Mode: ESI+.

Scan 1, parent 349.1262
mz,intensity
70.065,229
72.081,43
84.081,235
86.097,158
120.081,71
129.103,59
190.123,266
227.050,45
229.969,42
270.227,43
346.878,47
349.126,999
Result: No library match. Formula: undetermined. By mass alone: 120.081 C8H10N+, 86.097 C5H12N+, 84.081 C5H10N+, 72.081 C4H10N+, 70.065 C4H8N+. RT 3.1 min.

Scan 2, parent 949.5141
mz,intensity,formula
70.065,999,C4H8N+
86.097,87,C5H12N+
98.060,432,C5H8NO+
120.081,613,C8H10N+
126.055,715,C6H8NO2+
147.077,182,C5H11N2O3+
155.082,190,C7H11N2O2+
167.118,158,C9H15N2O+
172.112,56,C12H14N+
195.113,382,C10H15N2O2+
244.129,877,C10H18N3O4+
245.131,72,
252.134,85,C12H18N3O3+
268.166,54,C13H22N3O3+
300.171,56,C17H22N3O2+
341.182,871,
342.185,60,
438.235,757,
439.236,55,
535.286,380,
632.341,436,
633.340,72,
Result: Ion formula probably C47H69N10O11+. (p = 0.54). RT 3.1 min.

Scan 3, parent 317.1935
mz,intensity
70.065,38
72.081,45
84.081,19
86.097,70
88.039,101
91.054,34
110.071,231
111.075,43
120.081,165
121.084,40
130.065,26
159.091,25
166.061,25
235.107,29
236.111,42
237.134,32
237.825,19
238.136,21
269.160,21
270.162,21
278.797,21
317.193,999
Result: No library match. Formula: undetermined. By mass alone: 120.081 C8H10N+, 110.071 C5H8N3+, 91.054 C7H7+, 88.039 C3H6NO2+, 86.097 C5H12N+, 84.081 C5H10N+, 72.081 C4H10N+, 70.065 C4H8N+. RT 3.1 min.

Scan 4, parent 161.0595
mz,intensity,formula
79.054,52,C6H7+ (loss of C4H2O2)
84.960,231,
95.049,25,C6H7O+ (loss of C4H2O)
102.970,45,
103.054,44,C8H7+ (loss of C2H2O2)
105.070,558,C8H9+ (loss of C2O2)
106.073,33,
113.964,44,
118.041,138,C8H6O+•
120.981,30,
131.974,51,
133.065,25,C9H9O+ (loss of CO)
137.987,26,
138.034,128,
138.986,25,
146.036,228,C9H6O2+•
161.060,999,C10H9O2+ (precursor)
Result: Ion formula probably C10H9O2+. This spectrum alone may not be enough to confirm it. (p = 0.82). RT 3.6 min.
Candidates for C10H10O3 [M+H-H2O]+, with the chance of each: 2-Methoxycinnamic acid, COc1ccccc1C=CC(=O)O, p=0.47; Coniferyl aldehyde, COc1cc(C=CC=O)ccc1O, p=0.06; something else, p=0.47

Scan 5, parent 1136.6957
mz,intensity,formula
73.029,34,
73.065,50,C4H9O+
87.044,286,C4H7O2+
89.060,999,C4H9O2+
107.070,33,
113.059,37,
117.091,34,
131.070,58,C6H11O3+
133.086,556,C6H13O3+
175.096,32,
177.112,157,C8H17O4+
447.348,38,
Result: Tentatively OCCOCCOCCOCCOCCOCCOCCOCCOCCOCCOCCOCCOCCOCCOCCOCCOCCOCCOCCOCCOCCOCCOCCOCCOCCO (C50H102O26, [M+NH4]+). (p = 0.67). RT 3.7 min.
Candidates for C50H102O26 [M+NH4]+, with the chance of each: OCCOCCOCCOCCOCCOCCOCCOCCOCCOCCOCCOCCOCCOCCOCCOCCOCCOCCOCCOCCOCCOCCOCCOCCOCCO, p=0.67; something else, p=0.33

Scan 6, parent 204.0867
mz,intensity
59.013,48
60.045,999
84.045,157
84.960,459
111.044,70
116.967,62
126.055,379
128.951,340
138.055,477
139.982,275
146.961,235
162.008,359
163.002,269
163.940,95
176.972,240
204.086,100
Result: Ion formula probably C8H14NO5+. This spectrum alone may not be enough to confirm it. Much of the strong signal is not assigned to this ion. RT 3.0 min.

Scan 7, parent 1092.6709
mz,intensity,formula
73.065,39,
87.044,270,C4H7O2+
89.060,999,C4H9O2+ (piece *CCOCCO)
107.070,38,
113.060,32,
117.091,34,
131.070,65,C6H11O3+
133.086,552,C6H13O3+ (piece *CCOCCOCCO)
175.097,39,
177.112,140,C8H17O4+ (piece *CCOCCOCCOCCO)
Result: Likely OCCOCCOCCOCCOCCOCCOCCOCCOCCOCCOCCOCCOCCOCCOCCOCCOCCOCCOCCOCCOCCOCCOCCOCCO (C48H98O25, [M+NH4]+). (p = 0.71). RT 3.7 min.
Candidates for C48H98O25 [M+NH4]+, with the chance of each: OCCOCCOCCOCCOCCOCCOCCOCCOCCOCCOCCOCCOCCOCCOCCOCCOCCOCCOCCOCCOCCOCCOCCOCCO, p=0.71; something else, p=0.29

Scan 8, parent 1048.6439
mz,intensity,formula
73.029,32,
73.065,35,
87.044,289,C4H7O2+
89.060,999,C4H9O2+
107.070,38,
131.070,62,C6H11O3+
133.086,556,C6H13O3+
175.096,37,
177.112,154,C8H17O4+
447.347,34,
Result: Tentatively OCCOCCOCCOCCOCCOCCOCCOCCOCCOCCOCCOCCOCCOCCOCCOCCOCCOCCOCCOCCOCCOCCOCCO (C46H94O24, [M+NH4]+). (p = 0.67). RT 3.6 min.
Candidates for C46H94O24 [M+NH4]+, with the chance of each: OCCOCCOCCOCCOCCOCCOCCOCCOCCOCCOCCOCCOCCOCCOCCOCCOCCOCCOCCOCCOCCOCCOCCO, p=0.67; something else, p=0.33

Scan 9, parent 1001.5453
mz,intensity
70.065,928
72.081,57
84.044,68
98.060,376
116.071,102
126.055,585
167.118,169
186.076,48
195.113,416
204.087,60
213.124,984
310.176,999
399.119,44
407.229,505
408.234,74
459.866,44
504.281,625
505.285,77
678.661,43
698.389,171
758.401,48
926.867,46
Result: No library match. Formula: undetermined. By mass alone: 167.118 C9H15N2O+, 126.055 C6H8NO2+, 116.071 C5H10NO2+, 98.060 C5H8NO+, 84.044 C4H6NO+, 72.081 C4H10N+, 70.065 C4H8N+. RT 3.1 min.

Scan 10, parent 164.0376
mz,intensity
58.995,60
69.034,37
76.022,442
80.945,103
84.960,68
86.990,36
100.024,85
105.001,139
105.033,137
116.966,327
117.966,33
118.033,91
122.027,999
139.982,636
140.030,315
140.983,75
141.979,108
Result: Ion C5H10NO3S+, likely [M+H]+ of C5H9NO3S; structure open. RT 3.0 min.

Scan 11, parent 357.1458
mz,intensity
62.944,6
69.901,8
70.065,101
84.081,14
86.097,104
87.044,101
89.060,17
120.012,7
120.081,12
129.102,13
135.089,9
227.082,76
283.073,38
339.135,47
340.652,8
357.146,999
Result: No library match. Tentative formulas, best first: C14H26N2NaO5S+ (score 0.09, explains 90%). Precursor loses H2O to 339.135. By mass alone: 129.102 C6H13N2O+, 120.081 C8H10N+, 89.060 C4H9O2+, 87.044 C4H7O2+, 86.097 C5H12N+, 84.081 C5H10N+, 70.065 C4H8N+. RT 2.9 min.

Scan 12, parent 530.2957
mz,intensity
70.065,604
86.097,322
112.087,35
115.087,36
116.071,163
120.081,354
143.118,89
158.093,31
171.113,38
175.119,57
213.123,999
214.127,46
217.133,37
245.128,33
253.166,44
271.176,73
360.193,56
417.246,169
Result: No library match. Formula: undetermined. By mass alone: 143.118 C7H15N2O+, 120.081 C8H10N+, 116.071 C5H10NO2+, 86.097 C5H12N+, 70.065 C4H8N+. RT 3.1 min.

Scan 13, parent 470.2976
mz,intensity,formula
70.065,999,C4H8N+
72.081,42,C4H10N+
84.081,40,C5H10N+
86.097,259,C5H12N+
101.071,35,
115.087,259,C5H11N2O+
116.070,32,
120.080,44,C8H10N+
127.087,48,C6H11N2O+
129.103,44,C6H13N2O+
132.102,45,C6H14NO2+
155.082,41,C7H11N2O2+
197.127,31,
198.124,133,C9H16N3O2+
226.118,519,C10H16N3O3+
227.122,33,
339.202,123,C16H27N4O4+
355.234,45,C17H31N4O4+
400.484,30,
470.298,123,C22H40N5O6+ (precursor)
Result: Ion C22H40N5O6+, likely [M+H]+ of C22H39N5O6; structure open. (p = 0.83). RT 2.9 min.

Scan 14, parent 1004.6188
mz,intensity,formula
73.065,36,
87.044,283,C4H7O2+
89.060,999,C4H9O2+ (piece *CCOCCO)
107.070,44,C4H11O3+ (piece *OCCOCCO)
113.060,37,
131.070,55,C6H11O3+
133.086,559,C6H13O3+ (piece *CCOCCOCCO)
175.097,45,C8H15O4+
177.112,164,C8H17O4+ (piece *CCOCCOCCOCCO)
447.346,41,C28H47O4+
Result: Likely OCCOCCOCCOCCOCCOCCOCCOCCOCCOCCOCCOCCOCCOCCOCCOCCOCCOCCOCCOCCOCCOCCO (C44H90O23, [M+NH4]+). Class: Organooxygen compounds. (p = 0.75). RT 3.6 min.
Candidates for C44H90O23 [M+NH4]+, with the chance of each: OCCOCCOCCOCCOCCOCCOCCOCCOCCOCCOCCOCCOCCOCCOCCOCCOCCOCCOCCOCCOCCOCCO, p=0.75; something else, p=0.25

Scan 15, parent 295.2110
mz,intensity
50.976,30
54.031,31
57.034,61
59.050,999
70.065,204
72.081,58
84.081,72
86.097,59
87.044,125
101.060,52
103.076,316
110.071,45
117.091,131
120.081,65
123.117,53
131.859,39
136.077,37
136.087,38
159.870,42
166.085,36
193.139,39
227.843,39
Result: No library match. Formula: undetermined. By mass alone: 123.117 C9H15+, 117.091 C6H13O2+, 103.076 C5H11O2+, 87.044 C4H7O2+, 86.097 C5H12N+, 84.081 C5H10N+, 72.081 C4H10N+, 70.065 C4H8N+, 59.050 C3H7O+, 57.034 C3H5O+. RT 3.1 min.

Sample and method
Organism or sample type: Homo sapiens
Mass spectrometer: Q Exactive
Preparation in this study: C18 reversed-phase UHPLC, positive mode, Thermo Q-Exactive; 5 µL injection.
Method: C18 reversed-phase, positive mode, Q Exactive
Time: waking
Study: SEED - - part 1 Jan 2018
